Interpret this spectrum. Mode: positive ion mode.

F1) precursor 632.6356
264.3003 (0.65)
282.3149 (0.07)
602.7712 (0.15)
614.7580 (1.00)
Ion formula C42H82NO2+; adduct and structure open. A better scan would help confirm this. Some main peaks are unassigned, so the spectrum may be mixed. Retention 62.3 min.

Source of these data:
Organism or sample type: Homo sapiens
Mass spectrometer: LTQ Orbitrap Velos
Method: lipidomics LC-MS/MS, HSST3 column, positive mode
Time: 12 h
Treatment: icMERS-CoV infection
Material: primary lung fibroblasts
Title: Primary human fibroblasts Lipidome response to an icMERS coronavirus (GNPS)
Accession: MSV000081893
